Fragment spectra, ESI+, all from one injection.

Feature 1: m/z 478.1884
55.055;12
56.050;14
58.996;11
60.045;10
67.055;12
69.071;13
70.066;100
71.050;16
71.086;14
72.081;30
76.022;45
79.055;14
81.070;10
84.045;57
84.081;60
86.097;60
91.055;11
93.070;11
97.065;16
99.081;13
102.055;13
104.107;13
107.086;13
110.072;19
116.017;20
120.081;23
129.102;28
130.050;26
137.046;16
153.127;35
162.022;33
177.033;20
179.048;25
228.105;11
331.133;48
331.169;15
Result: Small ions: 130.050 C5H8NO3+, 120.081 C8H10N+, 110.072 C5H8N3+, 107.086 C8H11+, 104.107 C5H14NO+, 102.055 C4H8NO2+, 99.081 C6H11O+, 97.065 C6H9O+, 93.070 C7H9+, 91.055 C7H7+, 86.097 C5H12N+, 84.081 C5H10N+, 84.045 C4H6NO+, 81.070 C6H9+, 79.055 C6H7+, 72.081 C4H10N+, 71.086 C5H11+, 71.050 C4H7O+, 70.066 C4H8N+, 69.071 C5H9+, 67.055 C5H7+, 60.045 C2H6NO+, 56.050 C3H6N+, 55.055 C4H7+. Often a marker: 120.081 (phenylalanine immonium), 110.072 (histidine immonium), 84.081 (lysine or pipecolate immonium); isomers are possible. It comes off at 144 s.

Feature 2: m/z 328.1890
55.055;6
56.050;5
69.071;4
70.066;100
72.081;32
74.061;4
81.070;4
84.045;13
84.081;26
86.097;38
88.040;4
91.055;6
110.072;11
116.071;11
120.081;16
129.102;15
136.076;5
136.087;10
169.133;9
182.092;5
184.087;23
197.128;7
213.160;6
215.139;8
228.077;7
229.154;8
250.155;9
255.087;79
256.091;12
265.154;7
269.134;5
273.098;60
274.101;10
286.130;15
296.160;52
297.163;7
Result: Small ions: 136.087 C7H10N3+, 120.081 C8H10N+, 116.071 C5H10NO2+, 110.072 C5H8N3+, 91.055 C7H7+, 86.097 C5H12N+, 84.081 C5H10N+, 84.045 C4H6NO+, 72.081 C4H10N+, 70.066 C4H8N+, 55.055 C4H7+. Often a marker: 120.081 (phenylalanine immonium), 86.097 (leucine or isoleucine immonium), 84.081 (lysine or pipecolate immonium); isomers are possible. It comes off at 136 s.

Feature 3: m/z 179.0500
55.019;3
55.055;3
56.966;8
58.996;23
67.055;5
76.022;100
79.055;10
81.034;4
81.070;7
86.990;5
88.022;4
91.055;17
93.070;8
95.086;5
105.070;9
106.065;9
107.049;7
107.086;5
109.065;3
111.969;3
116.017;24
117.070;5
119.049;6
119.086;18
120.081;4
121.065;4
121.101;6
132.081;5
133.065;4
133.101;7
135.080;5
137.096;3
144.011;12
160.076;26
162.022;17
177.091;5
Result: Small ions: 117.070 C9H9+, 106.065 C7H8N+, 105.070 C8H9+. It comes off at 139 s.

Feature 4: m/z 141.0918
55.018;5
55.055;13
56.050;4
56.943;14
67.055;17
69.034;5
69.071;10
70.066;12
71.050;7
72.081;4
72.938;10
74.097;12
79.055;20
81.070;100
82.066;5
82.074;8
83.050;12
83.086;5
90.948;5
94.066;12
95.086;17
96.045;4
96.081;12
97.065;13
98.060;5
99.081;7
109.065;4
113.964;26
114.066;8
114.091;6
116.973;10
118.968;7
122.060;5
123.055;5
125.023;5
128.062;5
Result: Neutral losses: CH2O2 to 95.086, C2H4O2 to 81.070. Small ions: 114.066 C4H8N3O+, 99.081 C6H11O+, 98.060 C5H8NO+, 97.065 C6H9O+, 96.081 C6H10N+, 95.086 C7H11+, 94.066 C6H8N+, 83.086 C6H11+, 83.050 C5H7O+, 81.070 C6H9+, 79.055 C6H7+, 71.050 C4H7O+, 70.066 C4H8N+, 69.071 C5H9+, 69.034 C4H5O+, 67.055 C5H7+, 55.055 C4H7+. It comes off at 144 s.

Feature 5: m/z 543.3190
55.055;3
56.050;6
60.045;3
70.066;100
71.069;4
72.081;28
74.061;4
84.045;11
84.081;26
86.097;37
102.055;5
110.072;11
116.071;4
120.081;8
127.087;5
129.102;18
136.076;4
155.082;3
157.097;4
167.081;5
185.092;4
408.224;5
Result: Small ions: 120.081 C8H10N+, 110.072 C5H8N3+, 86.097 C5H12N+, 84.081 C5H10N+, 84.045 C4H6NO+, 72.081 C4H10N+, 70.066 C4H8N+, 56.050 C3H6N+. Often a marker: 86.097 (leucine or isoleucine immonium), 84.081 (lysine or pipecolate immonium), 70.066 (proline immonium); isomers are possible. Ranked ion formulas (unconfirmed): C27H48N2O7P+, score 0.19. It comes off at 137 s.

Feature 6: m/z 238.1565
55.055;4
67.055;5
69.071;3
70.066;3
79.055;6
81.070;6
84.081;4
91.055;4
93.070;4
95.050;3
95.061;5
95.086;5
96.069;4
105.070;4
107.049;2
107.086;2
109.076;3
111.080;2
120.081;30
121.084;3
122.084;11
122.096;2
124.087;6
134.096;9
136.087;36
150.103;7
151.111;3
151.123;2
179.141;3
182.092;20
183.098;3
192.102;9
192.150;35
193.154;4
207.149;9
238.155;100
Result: Ion C12H20N3O2+, likely [M+H]+ of C12H19N3O2; structure open. Estimated probability 0.75. It comes off at 143 s.
Assigned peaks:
- 55.055 C4H7+
- 67.055 C5H7+
- 69.071 C5H9+
- 70.066 C4H8N+
- 79.055 C6H7+
- 81.070 C6H9+
- 84.081 C5H10N+
- 91.055 C7H7+
- 93.070 C7H9+
- 95.050 C6H7O+
- 95.061 C5H7N2+
- 95.086 C7H11+
- 105.070 C8H9+
- 107.049 C7H7O+
- 107.086 C8H11+
- 109.076 C6H9N2+
- 111.080 C7H11O+
- 120.081 C8H10N+
- 122.084 C7H10N2+•
- 122.096 C8H12N+
- 124.087 C6H10N3+
- 134.096 C9H12N+
- 136.087 C7H10N3+
- 150.103 C8H12N3+
- 151.123 C9H15N2+
- 182.092 C8H12N3O2+
- 192.102 C11H14NO2+
- 192.150 C11H18N3+
- 238.155 precursor

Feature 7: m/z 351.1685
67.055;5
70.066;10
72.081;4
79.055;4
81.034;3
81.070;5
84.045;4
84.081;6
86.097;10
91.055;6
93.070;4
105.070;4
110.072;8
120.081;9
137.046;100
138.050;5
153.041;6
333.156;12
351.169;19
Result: Ion formula probably C16H23N4O5+. Estimated probability 0.69. It comes off at 142 s.
Assigned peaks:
- 67.055 C5H7+
- 70.066 C4H8N+
- 79.055 C6H7+
- 81.070 C6H9+
- 84.045 C4H6NO+
- 84.081 C5H10N+
- 86.097 C5H12N+
- 91.055 C7H7+
- 110.072 C5H8N3+
- 120.081 C8H10N+
- 153.041 C5H5N4O2+
- 333.156 C16H21N4O4+
- 351.169 precursor

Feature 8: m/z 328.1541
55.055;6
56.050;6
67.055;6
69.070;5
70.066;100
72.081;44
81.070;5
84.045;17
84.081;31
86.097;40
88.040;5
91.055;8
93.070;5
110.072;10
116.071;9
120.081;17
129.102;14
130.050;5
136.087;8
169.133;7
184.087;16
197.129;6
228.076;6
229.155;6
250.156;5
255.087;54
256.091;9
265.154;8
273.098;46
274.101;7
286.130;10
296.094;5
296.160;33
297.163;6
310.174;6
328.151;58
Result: Small ions: 136.087 C7H10N3+, 120.081 C8H10N+, 116.071 C5H10NO2+, 110.072 C5H8N3+, 91.055 C7H7+, 86.097 C5H12N+, 84.081 C5H10N+, 84.045 C4H6NO+, 72.081 C4H10N+, 70.066 C4H8N+, 67.055 C5H7+, 56.050 C3H6N+, 55.055 C4H7+. Often a marker: 120.081 (phenylalanine immonium), 86.097 (leucine or isoleucine immonium), 84.081 (lysine or pipecolate immonium); isomers are possible. It comes off at 136 s.

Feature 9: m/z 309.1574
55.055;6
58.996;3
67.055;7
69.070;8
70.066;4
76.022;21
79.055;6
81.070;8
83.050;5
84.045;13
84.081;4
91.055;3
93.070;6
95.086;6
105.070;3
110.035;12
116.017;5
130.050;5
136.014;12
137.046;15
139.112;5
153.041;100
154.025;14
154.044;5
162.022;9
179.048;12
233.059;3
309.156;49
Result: Small ions: 110.035 C4H4N3O+, 95.086 C7H11+, 93.070 C7H9+, 84.045 C4H6NO+, 81.070 C6H9+, 79.055 C6H7+, 69.070 C5H9+, 67.055 C5H7+, 55.055 C4H7+. It comes off at 144 s.

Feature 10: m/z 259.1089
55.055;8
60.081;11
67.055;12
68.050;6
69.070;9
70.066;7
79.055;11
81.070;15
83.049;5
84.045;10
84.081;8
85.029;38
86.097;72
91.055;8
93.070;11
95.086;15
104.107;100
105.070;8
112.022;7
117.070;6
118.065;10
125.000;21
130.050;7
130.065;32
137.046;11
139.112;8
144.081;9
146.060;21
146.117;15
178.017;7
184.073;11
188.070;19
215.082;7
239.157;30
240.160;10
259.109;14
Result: Small ions: 144.081 C10H10N+, 130.065 C9H8N+, 118.065 C8H8N+, 117.070 C9H9+, 105.070 C8H9+, 104.107 C5H14NO+, 95.086 C7H11+, 93.070 C7H9+, 91.055 C7H7+, 85.029 C4H5O2+, 84.081 C5H10N+, 84.045 C4H6NO+, 83.049 C5H7O+, 81.070 C6H9+, 79.055 C6H7+, 70.066 C4H8N+, 69.070 C5H9+, 68.050 C4H6N+, 67.055 C5H7+, 60.081 C3H10N+, 55.055 C4H7+. Often a marker: 130.065 (indole methylene), 104.107 (choline), 85.029 (the acylcarnitine marker); isomers are possible. It comes off at 144 s.

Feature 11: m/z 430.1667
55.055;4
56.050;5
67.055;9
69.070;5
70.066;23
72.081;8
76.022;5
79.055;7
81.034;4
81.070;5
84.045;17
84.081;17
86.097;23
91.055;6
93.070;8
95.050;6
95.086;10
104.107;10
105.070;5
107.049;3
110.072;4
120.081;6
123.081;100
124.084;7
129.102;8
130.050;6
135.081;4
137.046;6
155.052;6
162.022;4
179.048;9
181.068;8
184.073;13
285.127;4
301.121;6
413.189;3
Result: Small ions: 130.050 C5H8NO3+, 120.081 C8H10N+, 104.107 C5H14NO+, 95.086 C7H11+, 95.050 C6H7O+, 93.070 C7H9+, 91.055 C7H7+, 86.097 C5H12N+, 84.081 C5H10N+, 84.045 C4H6NO+, 81.070 C6H9+, 79.055 C6H7+, 72.081 C4H10N+, 70.066 C4H8N+, 67.055 C5H7+. Often a marker: 84.081 (lysine or pipecolate immonium), 84.045 (glutamate or glutamine fragment), 70.066 (proline immonium); isomers are possible. It comes off at 145 s.

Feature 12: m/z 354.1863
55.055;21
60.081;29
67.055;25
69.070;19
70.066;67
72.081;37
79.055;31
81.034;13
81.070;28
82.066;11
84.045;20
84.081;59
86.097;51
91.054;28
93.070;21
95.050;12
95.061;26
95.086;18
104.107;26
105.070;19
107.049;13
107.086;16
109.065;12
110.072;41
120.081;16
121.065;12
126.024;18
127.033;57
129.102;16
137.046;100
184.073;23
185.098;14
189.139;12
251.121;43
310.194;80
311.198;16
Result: Small ions: 120.081 C8H10N+, 110.072 C5H8N3+, 109.065 C7H9O+, 107.086 C8H11+, 107.049 C7H7O+, 105.070 C8H9+, 104.107 C5H14NO+, 95.086 C7H11+, 95.061 C5H7N2+, 95.050 C6H7O+, 93.070 C7H9+, 91.054 C7H7+, 86.097 C5H12N+, 84.081 C5H10N+, 84.045 C4H6NO+, 82.066 C5H8N+, 81.070 C6H9+, 81.034 C5H5O+, 79.055 C6H7+, 72.081 C4H10N+, 70.066 C4H8N+, 69.070 C5H9+, 67.055 C5H7+, 60.081 C3H10N+, 55.055 C4H7+. Often a marker: 120.081 (phenylalanine immonium), 110.072 (histidine immonium), 104.107 (choline); isomers are possible. It comes off at 143 s.

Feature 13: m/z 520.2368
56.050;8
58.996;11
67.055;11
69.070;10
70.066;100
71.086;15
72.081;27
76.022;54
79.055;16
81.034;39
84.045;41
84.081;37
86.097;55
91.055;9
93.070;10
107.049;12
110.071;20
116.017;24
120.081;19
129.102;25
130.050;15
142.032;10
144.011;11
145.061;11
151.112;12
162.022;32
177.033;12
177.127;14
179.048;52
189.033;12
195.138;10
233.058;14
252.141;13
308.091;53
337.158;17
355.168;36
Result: Small ions: 145.061 C5H9N2O3+, 130.050 C5H8NO3+, 120.081 C8H10N+, 110.071 C5H8N3+, 107.049 C7H7O+, 93.070 C7H9+, 91.055 C7H7+, 86.097 C5H12N+, 84.081 C5H10N+, 84.045 C4H6NO+, 81.034 C5H5O+, 79.055 C6H7+, 72.081 C4H10N+, 71.086 C5H11+, 70.066 C4H8N+, 69.070 C5H9+, 67.055 C5H7+, 56.050 C3H6N+. Often a marker: 120.081 (phenylalanine immonium), 110.071 (histidine immonium), 86.097 (leucine or isoleucine immonium); isomers are possible. It comes off at 141 s.

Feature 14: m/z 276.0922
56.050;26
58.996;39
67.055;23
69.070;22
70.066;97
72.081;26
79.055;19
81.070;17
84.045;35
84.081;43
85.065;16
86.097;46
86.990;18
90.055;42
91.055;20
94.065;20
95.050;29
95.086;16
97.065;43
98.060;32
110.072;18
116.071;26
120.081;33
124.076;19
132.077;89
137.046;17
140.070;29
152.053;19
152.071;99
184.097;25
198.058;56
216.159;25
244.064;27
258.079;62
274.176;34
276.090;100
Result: Small ions: 110.072 C5H8N3+, 98.060 C5H8NO+, 97.065 C6H9O+, 95.086 C7H11+, 95.050 C6H7O+, 94.065 C6H8N+, 91.055 C7H7+, 90.055 C3H8NO2+, 86.097 C5H12N+, 85.065 C5H9O+, 84.081 C5H10N+, 84.045 C4H6NO+, 81.070 C6H9+, 79.055 C6H7+, 72.081 C4H10N+, 70.066 C4H8N+, 69.070 C5H9+, 67.055 C5H7+, 56.050 C3H6N+. Often a marker: 110.072 (histidine immonium), 91.055 (benzyl or tropylium), 86.097 (leucine or isoleucine immonium); isomers are possible. It comes off at 136 s.

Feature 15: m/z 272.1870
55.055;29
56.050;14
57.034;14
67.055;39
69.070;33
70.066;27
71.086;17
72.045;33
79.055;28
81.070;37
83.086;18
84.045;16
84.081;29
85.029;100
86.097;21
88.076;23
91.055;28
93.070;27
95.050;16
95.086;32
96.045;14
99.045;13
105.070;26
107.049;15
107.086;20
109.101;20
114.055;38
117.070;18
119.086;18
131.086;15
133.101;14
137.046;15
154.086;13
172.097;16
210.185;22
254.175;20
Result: Ion formula probably C14H26NO4+. Estimated probability 0.66. It comes off at 146 s.
Assigned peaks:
- 55.055 C4H7+
- 56.050 C3H6N+
- 57.034 C3H5O+
- 67.055 C5H7+
- 69.070 C5H9+
- 70.066 C4H8N+
- 71.086 C5H11+
- 72.045 C3H6NO+
- 79.055 C6H7+
- 81.070 C6H9+
- 83.086 C6H11+
- 84.045 C4H6NO+
- 84.081 C5H10N+
- 85.029 C4H5O2+
- 86.097 C5H12N+
- 88.076 C4H10NO+
- 91.055 C7H7+
- 93.070 C7H9+
- 95.050 C6H7O+
- 95.086 C7H11+
- 96.045 C5H6NO+
- 99.045 C5H7O2+
- 105.070 C8H9+
- 107.049 C7H7O+
- 107.086 C8H11+
- 109.101 C8H13+
- 114.055 C5H8NO2+
- 117.070 C9H9+
- 119.086 C9H11+
- 131.086 C10H11+
- 133.101 C10H13+
- 154.086 C8H12NO2+
- 172.097 C8H14NO3+
- 210.185 C13H24NO+
- 254.175 C14H24NO3+

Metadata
Source: Mus musculus
Instrument: Q Exactive Plus
Time: 10 days of treatment
Material: large intestine tissue
Health: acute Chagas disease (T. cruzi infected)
Treatment: benznidazole
Intestine segment position: B
Dataset: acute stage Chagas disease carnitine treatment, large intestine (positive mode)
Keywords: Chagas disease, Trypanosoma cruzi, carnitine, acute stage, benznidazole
